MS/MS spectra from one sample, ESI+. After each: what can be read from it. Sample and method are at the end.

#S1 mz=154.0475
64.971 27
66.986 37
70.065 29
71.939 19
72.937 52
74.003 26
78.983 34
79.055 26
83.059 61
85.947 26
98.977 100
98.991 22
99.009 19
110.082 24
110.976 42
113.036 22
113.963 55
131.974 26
Low-mass fragments fit 79.055 C6H7+, 70.065 C4H8N+. Possible markers: 70.065 (proline immonium). It comes off at 53 s.

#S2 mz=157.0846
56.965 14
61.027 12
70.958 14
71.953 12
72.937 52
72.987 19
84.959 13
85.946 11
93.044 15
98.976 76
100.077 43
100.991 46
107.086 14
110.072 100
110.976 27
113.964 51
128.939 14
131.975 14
Low-mass fragments fit 107.086 C8H11+, 100.077 C5H10NO+. It comes off at 54 s.

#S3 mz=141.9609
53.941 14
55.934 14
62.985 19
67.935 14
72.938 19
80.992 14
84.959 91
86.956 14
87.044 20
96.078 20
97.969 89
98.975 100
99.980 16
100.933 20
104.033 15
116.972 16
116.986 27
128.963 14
Not annotated. It comes off at 54 s.

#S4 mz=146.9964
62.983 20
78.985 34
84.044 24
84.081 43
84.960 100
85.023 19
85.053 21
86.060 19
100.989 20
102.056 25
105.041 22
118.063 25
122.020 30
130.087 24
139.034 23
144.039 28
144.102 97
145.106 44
Unassigned. It comes off at 55 s.

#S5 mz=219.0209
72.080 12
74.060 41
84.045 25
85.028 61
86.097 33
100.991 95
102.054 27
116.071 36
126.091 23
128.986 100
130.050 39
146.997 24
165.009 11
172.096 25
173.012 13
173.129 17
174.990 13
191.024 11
No confident match or formula. It comes off at 57 s.

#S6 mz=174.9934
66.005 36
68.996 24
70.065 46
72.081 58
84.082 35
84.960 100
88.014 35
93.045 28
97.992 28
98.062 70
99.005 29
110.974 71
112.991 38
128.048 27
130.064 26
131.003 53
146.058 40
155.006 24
Neutral losses: CO2 to 131.003. It comes off at 58 s.

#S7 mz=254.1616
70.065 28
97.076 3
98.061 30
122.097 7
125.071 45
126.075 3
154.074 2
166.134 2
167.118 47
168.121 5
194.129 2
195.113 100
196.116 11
Assigned ions: 195.113 C10H15N2O2+, 167.118 C9H15N2O+, 125.071 C6H9N2O+, 122.097 C8H12N+, 98.061 C5H8NO+, 70.065 C4H8N+. Tentatively Verpacamide A, NC(N)=NCCCC1NC(=O)C2CCCN2C1=O or a related isomer (C11H19N5O2, [M+H]+). Likely class: Carboxylic acids and derivatives. It comes off at 59 s.
Candidates for C11H19N5O2 [M+H]+, with the chance of each: Verpacamide A, NC(N)=NCCCC1NC(=O)C2CCCN2C1=O, p=0.68 | none of these, p=0.32

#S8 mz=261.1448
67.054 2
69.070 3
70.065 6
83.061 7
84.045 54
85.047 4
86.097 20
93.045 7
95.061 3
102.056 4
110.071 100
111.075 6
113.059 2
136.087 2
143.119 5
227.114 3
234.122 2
Best ion formula, uncertain: C11H21N2O5+. This spectrum alone may not be enough to confirm it. It comes off at 60 s.

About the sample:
Sample origin: Penicillium camemberti
MS platform: impact
Preparation in this study: Fungi grown alone on cheese curd agar; UPLC C18 gradient 10-100% acetonitrile over 12 min, held at 100% for 2 min; MS2 on qTOF (Bruker impact).
Sample metadata: strain: SAM3; medium: cheese curd agar; treatment: monoculture (no partner)
Title: Fungi IKproject pooledbiologicalreplicates MS2
